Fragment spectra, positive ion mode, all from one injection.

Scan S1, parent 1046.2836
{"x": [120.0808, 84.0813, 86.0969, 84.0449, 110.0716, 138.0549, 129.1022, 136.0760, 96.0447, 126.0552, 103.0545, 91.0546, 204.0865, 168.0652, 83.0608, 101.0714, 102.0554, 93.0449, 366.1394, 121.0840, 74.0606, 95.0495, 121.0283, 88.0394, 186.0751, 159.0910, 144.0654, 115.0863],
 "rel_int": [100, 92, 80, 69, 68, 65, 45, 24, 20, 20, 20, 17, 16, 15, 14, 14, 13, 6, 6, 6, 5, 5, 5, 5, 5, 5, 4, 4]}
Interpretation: Low-mass fragments fit 136.0760 C8H10NO+, 126.0552 C6H8NO2+, 120.0808 C8H10N+, 110.0716 C5H8N3+, 103.0545 C8H7+, 102.0554 C4H8NO2+, 101.0714 C4H9N2O+, 96.0447 C5H6NO+, 93.0449 C5H5N2+, 91.0546 C7H7+, 86.0969 C5H12N+, 84.0813 C5H10N+, 84.0449 C4H6NO+, 83.0608 C4H7N2+, 74.0606 C3H8NO+. Often a marker: 136.0760 (tyrosine immonium), 120.0808 (phenylalanine immonium), 110.0716 (histidine immonium); isomers are possible. RT = 5.1 min

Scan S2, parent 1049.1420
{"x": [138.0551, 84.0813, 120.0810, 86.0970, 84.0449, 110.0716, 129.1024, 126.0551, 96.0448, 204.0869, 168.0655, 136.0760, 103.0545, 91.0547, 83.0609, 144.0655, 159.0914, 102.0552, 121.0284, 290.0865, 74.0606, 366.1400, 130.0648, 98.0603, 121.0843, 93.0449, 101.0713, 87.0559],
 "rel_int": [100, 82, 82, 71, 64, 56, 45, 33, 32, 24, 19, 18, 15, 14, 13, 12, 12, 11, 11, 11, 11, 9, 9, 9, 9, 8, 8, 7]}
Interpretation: Low-mass fragments fit 159.0914 C10H11N2+, 144.0655 C6H10NO3+, 136.0760 C8H10NO+, 130.0648 C9H8N+, 126.0551 C6H8NO2+, 120.0810 C8H10N+, 110.0716 C5H8N3+, 103.0545 C8H7+, 102.0552 C4H8NO2+, 101.0713 C4H9N2O+, 98.0603 C5H8NO+, 96.0448 C5H6NO+, 93.0449 C5H5N2+, 91.0547 C7H7+, 87.0559 C3H7N2O+, 86.0970 C5H12N+, 84.0813 C5H10N+, 84.0449 C4H6NO+, 83.0609 C4H7N2+, 74.0606 C3H8NO+. Often a marker: 136.0760 (tyrosine immonium), 120.0810 (phenylalanine immonium), 110.0716 (histidine immonium); isomers are possible. RT = 5.2 min

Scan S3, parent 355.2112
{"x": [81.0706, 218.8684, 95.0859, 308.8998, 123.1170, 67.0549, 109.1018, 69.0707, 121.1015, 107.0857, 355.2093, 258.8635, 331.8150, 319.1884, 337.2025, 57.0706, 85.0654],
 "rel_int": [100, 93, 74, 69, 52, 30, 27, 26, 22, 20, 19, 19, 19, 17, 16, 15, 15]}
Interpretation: Composition C19H31O6+; not identified further. A better scan would help confirm this. RT = 5.4 min.
Annotated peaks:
  57.0706: C4H9+
  67.0549: C5H7+
  69.0707: C5H9+
  81.0706: C6H9+
  85.0654: C5H9O+
  95.0859: C7H11+
  107.0857: C8H11+
  109.1018: C8H13+
  121.1015: C9H13+
  123.1170: C9H15+
  337.2025: C19H29O5+ (loss of H2O)
  355.2093: precursor

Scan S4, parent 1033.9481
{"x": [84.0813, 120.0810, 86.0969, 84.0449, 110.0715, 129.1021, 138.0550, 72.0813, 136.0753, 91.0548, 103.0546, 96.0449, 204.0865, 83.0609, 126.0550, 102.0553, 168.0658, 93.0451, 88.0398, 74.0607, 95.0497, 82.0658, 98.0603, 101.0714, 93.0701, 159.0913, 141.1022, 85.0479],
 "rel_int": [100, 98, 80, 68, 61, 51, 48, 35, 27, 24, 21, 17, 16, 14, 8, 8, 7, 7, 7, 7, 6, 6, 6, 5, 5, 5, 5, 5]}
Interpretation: Low-mass fragments fit 120.0810 C8H10N+, 110.0715 C5H8N3+, 103.0546 C8H7+, 102.0553 C4H8NO2+, 101.0714 C4H9N2O+, 98.0603 C5H8NO+, 96.0449 C5H6NO+, 95.0497 C6H7O+, 93.0451 C5H5N2+, 91.0548 C7H7+, 88.0398 C3H6NO2+, 86.0969 C5H12N+, 84.0813 C5H10N+, 84.0449 C4H6NO+, 83.0609 C4H7N2+, 82.0658 C5H8N+, 74.0607 C3H8NO+, 72.0813 C4H10N+. Often a marker: 120.0810 (phenylalanine immonium), 110.0715 (histidine immonium), 91.0548 (benzyl or tropylium); isomers are possible. RT = 5.5 min

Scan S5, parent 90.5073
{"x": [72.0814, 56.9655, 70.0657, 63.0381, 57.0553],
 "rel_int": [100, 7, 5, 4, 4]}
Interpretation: No confident match or formula. RT = 5.0 min

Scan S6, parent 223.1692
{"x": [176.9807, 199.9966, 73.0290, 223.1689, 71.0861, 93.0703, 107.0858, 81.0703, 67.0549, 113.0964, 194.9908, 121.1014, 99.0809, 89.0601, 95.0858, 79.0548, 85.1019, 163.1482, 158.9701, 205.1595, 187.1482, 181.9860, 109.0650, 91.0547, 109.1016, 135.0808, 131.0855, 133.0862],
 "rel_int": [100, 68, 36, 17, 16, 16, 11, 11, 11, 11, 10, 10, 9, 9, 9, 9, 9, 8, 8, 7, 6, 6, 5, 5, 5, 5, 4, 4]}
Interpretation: Composition C14H23O2+; not identified further. Much of the strong signal is not assigned to this ion. RT = 4.9 min

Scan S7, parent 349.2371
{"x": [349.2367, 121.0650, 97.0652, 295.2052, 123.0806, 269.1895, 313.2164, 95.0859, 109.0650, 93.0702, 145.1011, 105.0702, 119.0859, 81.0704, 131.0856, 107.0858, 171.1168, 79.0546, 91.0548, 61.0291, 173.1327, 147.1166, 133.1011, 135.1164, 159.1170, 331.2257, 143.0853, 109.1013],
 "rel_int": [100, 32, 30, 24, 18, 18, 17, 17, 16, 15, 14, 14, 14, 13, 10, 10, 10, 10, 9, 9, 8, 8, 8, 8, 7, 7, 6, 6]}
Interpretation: [M+H]+ of C21H32O4; best candidate, uncertain: 20beta-dihydrocorticosterone, CC12CCC(=O)C=C1CCC1C2C(O)CC2(C)C(C(O)CO)CCC12. Class: Steroids and steroid derivatives. RT = 4.6 min.
Annotated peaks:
  61.0291: C2H5O2+
  79.0546: C6H7+
  81.0704: C6H9+
  91.0548: C7H7+
  93.0702: C7H9+
  95.0859: C7H11+
  97.0652: C6H9O+
  105.0702: C8H9+
  107.0858: C8H11+
  109.0650: C7H9O+
  109.1013: C8H13+
  119.0859: C9H11+
  121.0650: C8H9O+
  123.0806: C8H11O+
  131.0856: C10H11+
  133.1011: C10H13+
  135.1164: C10H15+
  143.0853: C11H11+
  145.1011: C11H13+
  147.1166: C11H15+
  159.1170: C12H15+
  171.1168: C13H15+
  173.1327: C13H17+
  295.2052: C21H27O+ (loss of 3 H2O)
  313.2164: C21H29O2+ (loss of 2 H2O)
  349.2367: precursor
Chance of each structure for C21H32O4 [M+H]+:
  20beta-dihydrocorticosterone, CC12CCC(=O)C=C1CCC1C2C(O)CC2(C)C(C(O)CO)CCC12, p=0.52
  CC12CCC3C(CCC4=CC(=O)CC(O)C43C)C1CCC2C(O)CO, p=0.05
  not listed, p=0.43

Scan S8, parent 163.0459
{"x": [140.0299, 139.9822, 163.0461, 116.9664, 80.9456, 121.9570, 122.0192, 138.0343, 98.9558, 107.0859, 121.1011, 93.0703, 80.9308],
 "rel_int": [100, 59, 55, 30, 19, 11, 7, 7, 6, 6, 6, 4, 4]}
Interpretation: Not annotated. RT = 5.2 min

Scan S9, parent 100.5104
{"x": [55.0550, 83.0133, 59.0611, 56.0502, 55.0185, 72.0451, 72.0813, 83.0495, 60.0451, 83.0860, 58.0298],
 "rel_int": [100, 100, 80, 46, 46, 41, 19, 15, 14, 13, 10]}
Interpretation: Unassigned. RT = 4.7 min

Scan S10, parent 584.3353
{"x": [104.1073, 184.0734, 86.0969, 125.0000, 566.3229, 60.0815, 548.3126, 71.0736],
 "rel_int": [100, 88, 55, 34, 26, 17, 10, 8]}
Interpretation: A weak lead: LPC 22:6;O, C30H50NO8P, [M+H]+. RT = 5.7 min.
Annotated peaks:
  60.0815: C3H10N+
  86.0969: C5H12N+
  104.1073: C5H14NO+
  125.0000: C2H6O4P+
  184.0734: C5H15NO4P+

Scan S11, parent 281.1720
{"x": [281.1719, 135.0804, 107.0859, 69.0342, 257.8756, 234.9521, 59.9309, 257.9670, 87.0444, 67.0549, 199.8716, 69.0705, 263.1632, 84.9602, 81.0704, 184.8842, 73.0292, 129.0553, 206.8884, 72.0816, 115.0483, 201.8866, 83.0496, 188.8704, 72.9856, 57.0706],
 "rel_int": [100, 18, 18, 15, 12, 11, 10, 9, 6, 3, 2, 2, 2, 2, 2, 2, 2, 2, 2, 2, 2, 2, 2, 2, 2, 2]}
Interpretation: C14H26NaO4+; most likely C14H26O4 as [M+Na]+. No structure assigned. RT = 4.4 min.
Annotated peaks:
  57.0706: C4H9+
  67.0549: C5H7+
  69.0342: C4H5O+
  69.0705: C5H9+
  73.0292: C3H5O2+
  81.0704: C6H9+
  83.0496: C5H7O+
  87.0444: C4H7O2+
  107.0859: C8H11+
  129.0553: C6H9O3+
  135.0804: C9H11O+
  263.1632: C14H24NaO3+ (loss of H2O)
  281.1719: precursor
Chance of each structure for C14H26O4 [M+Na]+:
  Tetradecanedioic acid, O=C(O)CCCCCCCCCCCCC(=O)O, p=0.31
  not listed, p=0.69

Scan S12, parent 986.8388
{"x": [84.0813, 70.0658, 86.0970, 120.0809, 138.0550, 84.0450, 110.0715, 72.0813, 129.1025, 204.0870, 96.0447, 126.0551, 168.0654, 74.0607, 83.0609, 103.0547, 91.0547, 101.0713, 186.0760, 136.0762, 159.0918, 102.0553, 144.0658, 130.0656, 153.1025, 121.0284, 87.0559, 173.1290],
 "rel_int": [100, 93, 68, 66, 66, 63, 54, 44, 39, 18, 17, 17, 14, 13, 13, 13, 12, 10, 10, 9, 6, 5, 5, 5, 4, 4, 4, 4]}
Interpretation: Low-mass fragments fit 159.0918 C10H11N2+, 144.0658 C6H10NO3+, 136.0762 C8H10NO+, 130.0656 C9H8N+, 129.1025 C6H13N2O+, 120.0809 C8H10N+, 110.0715 C5H8N3+, 103.0547 C8H7+, 102.0553 C4H8NO2+, 101.0713 C4H9N2O+, 96.0447 C5H6NO+, 91.0547 C7H7+, 86.0970 C5H12N+, 84.0813 C5H10N+, 84.0450 C4H6NO+, 83.0609 C4H7N2+, 74.0607 C3H8NO+, 72.0813 C4H10N+, 70.0658 C4H8N+. Often a marker: 120.0809 (phenylalanine immonium), 110.0715 (histidine immonium), 86.0970 (leucine or isoleucine immonium); isomers are possible. RT = 5.3 min

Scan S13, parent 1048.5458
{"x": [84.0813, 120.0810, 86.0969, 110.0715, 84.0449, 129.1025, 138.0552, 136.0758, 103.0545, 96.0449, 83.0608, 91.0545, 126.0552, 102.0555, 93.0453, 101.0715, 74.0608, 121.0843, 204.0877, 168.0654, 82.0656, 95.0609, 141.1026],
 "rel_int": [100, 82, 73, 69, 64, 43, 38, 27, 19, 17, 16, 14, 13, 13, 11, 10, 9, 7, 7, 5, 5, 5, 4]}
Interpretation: Low-mass fragments fit 138.0552 C7H8NO2+, 129.1025 C6H13N2O+, 126.0552 C6H8NO2+, 120.0810 C8H10N+, 110.0715 C5H8N3+, 103.0545 C8H7+, 102.0555 C4H8NO2+, 101.0715 C4H9N2O+, 96.0449 C5H6NO+, 93.0453 C5H5N2+, 91.0545 C7H7+, 86.0969 C5H12N+, 84.0813 C5H10N+, 84.0449 C4H6NO+, 83.0608 C4H7N2+, 74.0608 C3H8NO+. Often a marker: 120.0810 (phenylalanine immonium), 110.0715 (histidine immonium), 86.0969 (leucine or isoleucine immonium); isomers are possible. RT = 5.4 min

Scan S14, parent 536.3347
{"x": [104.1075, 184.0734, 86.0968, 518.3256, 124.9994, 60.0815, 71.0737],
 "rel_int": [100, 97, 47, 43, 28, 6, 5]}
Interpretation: A weak lead: LPC 18:2;O, C26H50NO8P, [M+H]+. RT = 5.4 min.
Annotated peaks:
  60.0815: C3H10N+
  86.0968: C5H12N+
  104.1075: C5H14NO+
  124.9994: C2H6O4P+
  184.0734: C5H15NO4P+
  518.3256: C26H49NO7P+ (loss of H2O)

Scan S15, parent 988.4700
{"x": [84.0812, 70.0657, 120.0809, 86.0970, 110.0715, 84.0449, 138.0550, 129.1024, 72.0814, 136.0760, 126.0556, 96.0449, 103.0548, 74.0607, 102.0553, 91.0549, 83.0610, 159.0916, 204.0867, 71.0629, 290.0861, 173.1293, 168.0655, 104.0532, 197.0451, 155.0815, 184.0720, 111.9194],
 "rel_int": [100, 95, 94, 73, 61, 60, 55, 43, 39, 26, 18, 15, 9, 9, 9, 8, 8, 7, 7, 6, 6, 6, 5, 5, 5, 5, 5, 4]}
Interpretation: Low-mass fragments fit 173.1293 C8H17N2O2+, 159.0916 C10H11N2+, 136.0760 C8H10NO+, 126.0556 C6H8NO2+, 120.0809 C8H10N+, 110.0715 C5H8N3+, 103.0548 C8H7+, 102.0553 C4H8NO2+, 96.0449 C5H6NO+, 91.0549 C7H7+, 86.0970 C5H12N+, 84.0812 C5H10N+, 84.0449 C4H6NO+, 83.0610 C4H7N2+, 74.0607 C3H8NO+, 72.0814 C4H10N+, 70.0657 C4H8N+. Often a marker: 136.0760 (tyrosine immonium), 120.0809 (phenylalanine immonium), 110.0715 (histidine immonium); isomers are possible. RT = 5.4 min

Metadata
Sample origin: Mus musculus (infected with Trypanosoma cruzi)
Instrument: Q Exactive
Sample: extract: methanol (100%); health: acute Chagas disease; latitude and longitude as deposited: 35.19 N, 97.44 W; method: polar C18, positive mode, Q Exactive; material: blood plasma; treatment: carnitine
Dataset: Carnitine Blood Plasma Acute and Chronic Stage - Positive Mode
